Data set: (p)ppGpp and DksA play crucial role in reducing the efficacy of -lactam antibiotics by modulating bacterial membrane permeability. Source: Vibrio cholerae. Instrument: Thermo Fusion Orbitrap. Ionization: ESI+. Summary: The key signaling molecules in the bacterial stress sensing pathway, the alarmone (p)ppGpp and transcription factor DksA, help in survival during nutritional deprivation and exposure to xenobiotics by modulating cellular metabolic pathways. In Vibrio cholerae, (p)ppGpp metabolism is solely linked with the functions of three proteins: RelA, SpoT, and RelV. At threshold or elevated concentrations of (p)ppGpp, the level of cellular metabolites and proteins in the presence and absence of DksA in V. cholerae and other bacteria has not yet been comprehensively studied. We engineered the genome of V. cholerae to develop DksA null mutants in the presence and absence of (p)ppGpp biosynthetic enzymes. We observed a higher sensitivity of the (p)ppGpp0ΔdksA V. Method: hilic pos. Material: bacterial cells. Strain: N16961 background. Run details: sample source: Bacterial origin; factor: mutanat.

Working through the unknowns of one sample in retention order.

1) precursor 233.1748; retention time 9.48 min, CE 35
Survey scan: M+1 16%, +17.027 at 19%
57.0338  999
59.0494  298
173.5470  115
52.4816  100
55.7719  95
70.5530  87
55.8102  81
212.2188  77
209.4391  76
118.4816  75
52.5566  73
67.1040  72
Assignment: Composition C12H25O4+; not identified further.
Annotated peaks: 59.0494: C3H7O+ (loss of C9H18O3) | 57.0338: C3H5O+ (loss of C9H20O3)
Structure candidates, most likely first: 6% CC=COC(C)COCC(C)OCC(C)O as [M+H]+ (in silico) | 5% Tetrapropylene glycol, CC(O)COC(C)COC(C)COC(C)CO as [M+H-H2O]+ | 3% 3-[3-(3-prop-2-enoxypropoxy)propoxy]propan-1-ol, C=CCOCCCOCCCOCCCO as [M+H]+ | 86% not listed

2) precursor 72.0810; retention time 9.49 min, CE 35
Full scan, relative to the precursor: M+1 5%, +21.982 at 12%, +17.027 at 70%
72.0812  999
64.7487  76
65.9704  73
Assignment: Composition C4H10N+; not identified further. This ion alone may not settle the call.

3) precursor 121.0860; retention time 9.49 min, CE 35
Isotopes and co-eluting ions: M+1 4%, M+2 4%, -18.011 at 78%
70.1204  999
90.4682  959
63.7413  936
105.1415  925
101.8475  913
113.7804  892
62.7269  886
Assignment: Composition C5H13O3+; not identified further. A better scan would help confirm this. Some main peaks are unassigned, so the spectrum may be mixed.

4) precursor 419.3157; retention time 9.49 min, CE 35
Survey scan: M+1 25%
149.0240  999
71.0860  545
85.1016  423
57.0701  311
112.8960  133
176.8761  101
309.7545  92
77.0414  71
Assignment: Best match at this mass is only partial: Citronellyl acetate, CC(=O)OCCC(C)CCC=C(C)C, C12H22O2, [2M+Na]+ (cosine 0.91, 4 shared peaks). Ranked ion formulas (unconfirmed): C26H43O4+, score 0.86. If C26H43O4+: main product ions: 149.0240 C8H5O3+, 85.1016 C6H13+, 71.0860 C5H11+, 57.0701 C4H9+.

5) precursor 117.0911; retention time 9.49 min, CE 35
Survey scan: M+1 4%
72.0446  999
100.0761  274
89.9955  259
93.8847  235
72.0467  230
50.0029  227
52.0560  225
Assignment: Likely formula C6H12O2 ([M+H]+, ion C6H13O2+). Some main peaks are unassigned, so the spectrum may be mixed.

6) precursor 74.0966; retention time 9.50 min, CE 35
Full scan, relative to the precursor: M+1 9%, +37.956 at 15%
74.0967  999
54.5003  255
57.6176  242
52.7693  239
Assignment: Best ion formula, uncertain: C4H12N+. A better scan would help confirm this.

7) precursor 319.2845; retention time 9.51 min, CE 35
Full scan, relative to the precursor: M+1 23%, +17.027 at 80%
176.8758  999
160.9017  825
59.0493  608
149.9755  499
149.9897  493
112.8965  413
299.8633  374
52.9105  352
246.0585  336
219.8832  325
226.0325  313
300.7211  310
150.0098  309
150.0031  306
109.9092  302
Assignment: Best ion formula, uncertain: C18H39O4+. This ion alone may not settle the call. Some main peaks are unassigned, so the spectrum may be mixed.

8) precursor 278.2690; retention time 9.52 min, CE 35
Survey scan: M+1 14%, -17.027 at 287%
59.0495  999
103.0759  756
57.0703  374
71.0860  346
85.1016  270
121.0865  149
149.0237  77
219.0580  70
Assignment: Tentatively 1-[2-(2-methoxyethoxy)ethoxy]decane, CCCCCCCCCCOCCOCCOC or a related isomer (C15H32O3, [M+NH4]+). Likely class: Organooxygen compounds.
Annotated peaks: 121.0865: C5H13O3+ (loss of C10H23N) | 103.0759: C5H11O2+ (loss of C10H25NO) | 85.1016: C6H13+ (loss of C9H23NO3) | 71.0860: C5H11+ | 59.0495: C3H7O+ | 57.0703: C4H9+
Structure candidates for C15H32O3 [M+NH4]+, most likely first: 52% 1-[2-(2-methoxyethoxy)ethoxy]decane, CCCCCCCCCCOCCOCCOC | 4% 2-(1-decoxypropan-2-yloxy)ethanol, CCCCCCCCCCOCC(C)OCCO | 44% not listed

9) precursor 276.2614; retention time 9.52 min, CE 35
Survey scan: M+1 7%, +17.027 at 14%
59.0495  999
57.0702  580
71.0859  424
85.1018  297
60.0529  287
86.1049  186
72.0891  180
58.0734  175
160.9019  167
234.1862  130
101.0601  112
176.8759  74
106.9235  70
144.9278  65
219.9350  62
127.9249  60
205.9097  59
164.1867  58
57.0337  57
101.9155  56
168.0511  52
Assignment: Likely formula C16H34O3 ([M+H]+, ion C16H35O3+). The selected precursor is its M+1 isotope peak.

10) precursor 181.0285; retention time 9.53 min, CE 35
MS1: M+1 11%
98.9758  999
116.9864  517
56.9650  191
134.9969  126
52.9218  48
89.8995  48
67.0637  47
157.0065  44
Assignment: Reads as inorganic or metal-containing ion.

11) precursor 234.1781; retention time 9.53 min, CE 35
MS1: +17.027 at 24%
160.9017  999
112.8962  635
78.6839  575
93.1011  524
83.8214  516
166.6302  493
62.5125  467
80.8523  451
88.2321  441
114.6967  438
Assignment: Best ion formula, uncertain: C12H25O4+. The selected precursor is its M+1 isotope peak.

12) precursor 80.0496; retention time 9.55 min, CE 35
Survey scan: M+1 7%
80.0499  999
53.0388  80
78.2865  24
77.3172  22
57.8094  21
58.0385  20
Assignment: Composition C5H6N+; not identified further.

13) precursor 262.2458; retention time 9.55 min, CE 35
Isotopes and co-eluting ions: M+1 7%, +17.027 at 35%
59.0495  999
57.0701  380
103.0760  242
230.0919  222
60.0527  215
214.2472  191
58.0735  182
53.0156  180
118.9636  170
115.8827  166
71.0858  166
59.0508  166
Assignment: Likely formula C15H32O3 ([M+H]+, ion C15H33O3+). Likely class: Organooxygen compounds. The selected precursor is its M+1 isotope peak.

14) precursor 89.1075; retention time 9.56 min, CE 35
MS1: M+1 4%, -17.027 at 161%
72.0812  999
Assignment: Likely formula C4H12N2 ([M+H]+, ion C4H13N2+). Likely class: Organonitrogen compounds. A better scan would help confirm this.
Annotated peaks: 72.0812: C4H10N+ (loss of NH3)
Structure candidates for C4H12N2 [M+H]+, most likely first: 30% Putrescine, NCCCCN | 4% 1,1-Dimethylethylenediamine, CN(C)CCN | 4% N-Ethylethylenediamine, CCNCCN | 62% not listed

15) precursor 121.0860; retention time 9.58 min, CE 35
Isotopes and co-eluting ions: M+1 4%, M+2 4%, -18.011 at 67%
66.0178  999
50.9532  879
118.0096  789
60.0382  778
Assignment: Likely formula C5H12O3 ([M+H]+, ion C5H13O3+). Some main peaks are unassigned, so the spectrum may be mixed.

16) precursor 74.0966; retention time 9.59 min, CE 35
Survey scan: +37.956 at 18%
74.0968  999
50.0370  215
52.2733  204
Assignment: Best ion formula, uncertain: C4H12N+. A better scan would help confirm this.
